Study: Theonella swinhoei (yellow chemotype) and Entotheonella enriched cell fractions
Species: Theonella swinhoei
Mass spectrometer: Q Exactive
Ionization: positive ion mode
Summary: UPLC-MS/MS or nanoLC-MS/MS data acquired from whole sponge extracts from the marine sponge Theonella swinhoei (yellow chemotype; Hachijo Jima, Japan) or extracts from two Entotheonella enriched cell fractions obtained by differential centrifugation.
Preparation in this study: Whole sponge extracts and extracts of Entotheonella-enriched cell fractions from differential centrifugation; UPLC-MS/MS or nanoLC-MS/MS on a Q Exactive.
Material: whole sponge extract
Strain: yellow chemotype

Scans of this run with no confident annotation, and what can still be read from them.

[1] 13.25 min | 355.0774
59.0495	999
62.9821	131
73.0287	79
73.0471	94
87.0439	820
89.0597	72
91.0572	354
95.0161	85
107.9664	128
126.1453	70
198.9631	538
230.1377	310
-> Small ions: 89.0597 C4H9O2+, 87.0439 C4H7O2+, 73.0287 C3H5O2+.

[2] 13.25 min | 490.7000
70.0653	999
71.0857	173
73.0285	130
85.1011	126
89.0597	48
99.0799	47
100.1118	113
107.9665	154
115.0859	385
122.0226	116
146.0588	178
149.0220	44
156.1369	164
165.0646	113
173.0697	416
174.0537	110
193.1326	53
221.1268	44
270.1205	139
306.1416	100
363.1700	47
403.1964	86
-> Small ions: 115.0859 C5H11N2O+, 100.1118 C6H14N+, 85.1011 C6H13+, 73.0285 C3H5O2+, 71.0857 C5H11+, 70.0653 C4H8N+. Commonly read as 70.0653 (proline immonium), though other structures fit.

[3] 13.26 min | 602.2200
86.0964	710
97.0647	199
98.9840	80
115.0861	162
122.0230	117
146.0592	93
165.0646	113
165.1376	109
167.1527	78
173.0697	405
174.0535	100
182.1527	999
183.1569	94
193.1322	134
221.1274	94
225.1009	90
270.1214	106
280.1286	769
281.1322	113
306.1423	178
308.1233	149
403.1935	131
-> Small ions: 165.1376 C10H17N2+, 115.0861 C5H11N2O+, 97.0647 C6H9O+, 86.0964 C5H12N+. Commonly read as 86.0964 (leucine or isoleucine immonium), though other structures fit.

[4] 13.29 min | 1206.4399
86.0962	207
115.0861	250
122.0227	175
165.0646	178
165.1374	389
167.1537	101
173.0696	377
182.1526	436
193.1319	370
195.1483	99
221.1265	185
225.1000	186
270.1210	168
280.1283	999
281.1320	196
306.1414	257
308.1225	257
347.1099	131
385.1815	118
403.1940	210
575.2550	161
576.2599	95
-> Small ions: 167.1537 C10H19N2+, 165.1374 C10H17N2+, 115.0861 C5H11N2O+, 86.0962 C5H12N+. Commonly read as 86.0962 (leucine or isoleucine immonium), though other structures fit.

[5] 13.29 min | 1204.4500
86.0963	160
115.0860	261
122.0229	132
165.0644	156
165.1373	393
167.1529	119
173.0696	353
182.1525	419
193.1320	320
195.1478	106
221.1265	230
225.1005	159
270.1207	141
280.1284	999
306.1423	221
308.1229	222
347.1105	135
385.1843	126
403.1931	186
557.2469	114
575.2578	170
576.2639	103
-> Small ions: 167.1529 C10H19N2+, 165.1373 C10H17N2+, 115.0860 C5H11N2O+, 86.0963 C5H12N+. Commonly read as 86.0963 (leucine or isoleucine immonium), though other structures fit.

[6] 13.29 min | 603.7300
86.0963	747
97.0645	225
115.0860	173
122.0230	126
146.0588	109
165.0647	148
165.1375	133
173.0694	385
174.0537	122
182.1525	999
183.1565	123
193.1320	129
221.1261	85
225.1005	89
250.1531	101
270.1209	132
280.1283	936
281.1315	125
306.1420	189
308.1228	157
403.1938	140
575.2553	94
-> Small ions: 165.1375 C10H17N2+, 115.0860 C5H11N2O+, 97.0645 C6H9O+, 86.0963 C5H12N+. Commonly read as 86.0963 (leucine or isoleucine immonium), though other structures fit.

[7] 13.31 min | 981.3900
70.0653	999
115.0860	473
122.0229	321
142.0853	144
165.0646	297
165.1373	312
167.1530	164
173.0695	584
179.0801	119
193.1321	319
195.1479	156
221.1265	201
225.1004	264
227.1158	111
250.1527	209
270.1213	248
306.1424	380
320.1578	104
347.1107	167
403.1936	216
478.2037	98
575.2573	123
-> Small ions: 167.1530 C10H19N2+, 165.1373 C10H17N2+, 142.0853 C7H12NO2+, 115.0860 C5H11N2O+, 70.0653 C4H8N+. Commonly read as 70.0653 (proline immonium), though other structures fit.

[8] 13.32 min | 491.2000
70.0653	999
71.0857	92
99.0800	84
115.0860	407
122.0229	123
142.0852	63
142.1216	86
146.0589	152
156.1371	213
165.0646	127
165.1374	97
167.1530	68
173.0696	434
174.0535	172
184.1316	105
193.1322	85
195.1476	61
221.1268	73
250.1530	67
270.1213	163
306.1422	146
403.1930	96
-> Small ions: 167.1530 C10H19N2+, 165.1374 C10H17N2+, 115.0860 C5H11N2O+, 99.0800 C6H11O+, 71.0857 C5H11+, 70.0653 C4H8N+. Commonly read as 70.0653 (proline immonium), though other structures fit. Ranked ion formulas (unconfirmed): C25H35N2O4S2+, score 0.11.

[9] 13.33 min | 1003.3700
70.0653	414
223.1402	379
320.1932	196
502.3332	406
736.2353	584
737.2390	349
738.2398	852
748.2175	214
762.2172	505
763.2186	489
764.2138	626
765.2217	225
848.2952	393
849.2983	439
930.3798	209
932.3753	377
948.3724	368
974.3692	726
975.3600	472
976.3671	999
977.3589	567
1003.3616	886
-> Small ions: 70.0653 C4H8N+. Commonly read as 70.0653 (proline immonium), though other structures fit.

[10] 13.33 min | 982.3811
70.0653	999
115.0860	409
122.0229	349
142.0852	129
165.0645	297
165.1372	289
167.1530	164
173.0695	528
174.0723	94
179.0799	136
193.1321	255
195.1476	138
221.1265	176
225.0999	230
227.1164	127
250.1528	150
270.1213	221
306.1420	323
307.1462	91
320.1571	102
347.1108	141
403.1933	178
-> Small ions: 167.1530 C10H19N2+, 165.1372 C10H17N2+, 115.0860 C5H11N2O+, 70.0653 C4H8N+. Commonly read as 70.0653 (proline immonium), though other structures fit.

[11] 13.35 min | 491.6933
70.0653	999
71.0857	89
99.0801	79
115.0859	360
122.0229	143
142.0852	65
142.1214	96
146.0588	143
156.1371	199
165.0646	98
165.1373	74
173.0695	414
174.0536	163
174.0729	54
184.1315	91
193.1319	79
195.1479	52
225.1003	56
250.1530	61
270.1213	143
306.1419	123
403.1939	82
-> Small ions: 165.1373 C10H17N2+, 142.0852 C7H12NO2+, 115.0859 C5H11N2O+, 99.0801 C6H11O+, 71.0857 C5H11+, 70.0653 C4H8N+. Commonly read as 70.0653 (proline immonium), though other structures fit.

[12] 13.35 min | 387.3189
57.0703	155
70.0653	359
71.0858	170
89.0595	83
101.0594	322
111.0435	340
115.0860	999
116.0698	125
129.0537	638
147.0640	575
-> Ranked ion formulas (unconfirmed): C21H43N2O4+, score 0.88. The first would be C21H42N2O4 as [M+H]+. Under C21H43N2O4+: main product ions: 147.0640 C6H11O4+, 129.0537 C6H9O3+, 116.0698 C5H10NO2+, 115.0860 C5H11N2O+, 111.0435 C6H7O2+, 101.0594 C5H9O2+, 71.0858 C5H11+, 70.0653 C4H8N+, 57.0703 C4H9+.

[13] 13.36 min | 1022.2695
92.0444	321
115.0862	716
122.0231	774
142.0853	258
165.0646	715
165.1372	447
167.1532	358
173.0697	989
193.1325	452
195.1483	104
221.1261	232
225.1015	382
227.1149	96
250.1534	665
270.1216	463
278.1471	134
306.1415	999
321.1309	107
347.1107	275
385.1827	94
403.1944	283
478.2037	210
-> Small ions: 167.1532 C10H19N2+, 165.1372 C10H17N2+, 142.0853 C7H12NO2+, 115.0862 C5H11N2O+.

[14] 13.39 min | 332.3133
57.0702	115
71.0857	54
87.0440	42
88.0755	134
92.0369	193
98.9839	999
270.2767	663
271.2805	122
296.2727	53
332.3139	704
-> Best ion formula, uncertain: C19H42NO3+.

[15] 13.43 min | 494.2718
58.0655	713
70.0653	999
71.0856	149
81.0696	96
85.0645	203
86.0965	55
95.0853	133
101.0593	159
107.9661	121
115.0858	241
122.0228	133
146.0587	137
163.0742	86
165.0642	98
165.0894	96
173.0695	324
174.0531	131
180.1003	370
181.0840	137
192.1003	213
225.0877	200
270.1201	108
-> Best ion formula, uncertain: C26H40NO8+. This scan alone may not settle the call.
Peak assignments: 192.1003 C11H14NO2+; 180.1003 C10H14NO2+; 165.0894 C10H13O2+; 163.0742 C10H11O2+; 146.0587 C9H8NO+; 122.0228 C6H4NO2+; 101.0593 C5H9O2+; 95.0853 C7H11+; 86.0965 C5H12N+; 85.0645 C5H9O+; 81.0696 C6H9+; 71.0856 C5H11+; 70.0653 C4H8N+; 58.0655 C3H8N+

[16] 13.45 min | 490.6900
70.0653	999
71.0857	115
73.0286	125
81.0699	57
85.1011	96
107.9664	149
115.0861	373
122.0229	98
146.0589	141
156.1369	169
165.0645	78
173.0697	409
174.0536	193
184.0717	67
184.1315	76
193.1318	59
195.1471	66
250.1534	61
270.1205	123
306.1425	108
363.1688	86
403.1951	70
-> Small ions: 115.0861 C5H11N2O+, 85.1011 C6H13+, 81.0699 C6H9+, 73.0286 C3H5O2+, 71.0857 C5H11+, 70.0653 C4H8N+. Commonly read as 70.0653 (proline immonium), though other structures fit.

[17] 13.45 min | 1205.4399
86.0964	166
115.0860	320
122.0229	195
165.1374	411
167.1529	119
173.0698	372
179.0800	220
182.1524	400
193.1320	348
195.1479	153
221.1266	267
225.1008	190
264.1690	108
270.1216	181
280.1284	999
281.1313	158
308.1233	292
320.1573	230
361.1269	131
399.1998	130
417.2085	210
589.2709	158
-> Small ions: 167.1529 C10H19N2+, 165.1374 C10H17N2+, 115.0860 C5H11N2O+, 86.0964 C5H12N+. Commonly read as 86.0964 (leucine or isoleucine immonium), though other structures fit.

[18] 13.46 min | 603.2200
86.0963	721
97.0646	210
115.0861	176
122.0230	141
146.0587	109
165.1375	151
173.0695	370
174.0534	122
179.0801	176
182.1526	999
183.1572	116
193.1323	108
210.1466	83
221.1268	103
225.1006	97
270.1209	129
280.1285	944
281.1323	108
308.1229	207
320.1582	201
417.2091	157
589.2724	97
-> Small ions: 165.1375 C10H17N2+, 115.0861 C5H11N2O+, 97.0646 C6H9O+, 86.0963 C5H12N+. Commonly read as 86.0963 (leucine or isoleucine immonium), though other structures fit.

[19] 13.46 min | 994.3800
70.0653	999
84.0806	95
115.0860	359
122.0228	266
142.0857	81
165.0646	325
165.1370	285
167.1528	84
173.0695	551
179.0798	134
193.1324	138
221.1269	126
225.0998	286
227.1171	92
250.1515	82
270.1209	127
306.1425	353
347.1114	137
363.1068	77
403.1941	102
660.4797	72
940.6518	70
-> Small ions: 167.1528 C10H19N2+, 142.0857 C7H12NO2+, 115.0860 C5H11N2O+, 84.0806 C5H10N+, 70.0653 C4H8N+. Commonly read as 70.0653 (proline immonium), though other structures fit.

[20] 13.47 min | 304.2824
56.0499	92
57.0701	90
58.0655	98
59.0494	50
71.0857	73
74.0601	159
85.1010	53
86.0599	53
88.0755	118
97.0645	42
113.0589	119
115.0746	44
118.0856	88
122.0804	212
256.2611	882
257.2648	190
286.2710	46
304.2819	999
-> The ion is C17H38NO3+.

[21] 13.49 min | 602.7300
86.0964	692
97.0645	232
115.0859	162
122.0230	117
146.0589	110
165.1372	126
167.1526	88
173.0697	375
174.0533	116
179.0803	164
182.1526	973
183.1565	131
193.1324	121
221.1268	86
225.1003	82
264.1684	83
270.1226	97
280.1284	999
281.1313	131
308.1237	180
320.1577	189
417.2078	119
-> Small ions: 165.1372 C10H17N2+, 115.0859 C5H11N2O+, 97.0645 C6H9O+, 86.0964 C5H12N+. Commonly read as 86.0964 (leucine or isoleucine immonium), though other structures fit.

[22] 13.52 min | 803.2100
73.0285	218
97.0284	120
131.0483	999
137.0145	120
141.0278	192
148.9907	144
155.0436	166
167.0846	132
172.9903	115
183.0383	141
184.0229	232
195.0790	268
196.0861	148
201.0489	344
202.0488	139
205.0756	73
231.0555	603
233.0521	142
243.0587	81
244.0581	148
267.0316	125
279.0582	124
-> Small ions: 97.0284 C5H5O2+, 73.0285 C3H5O2+.
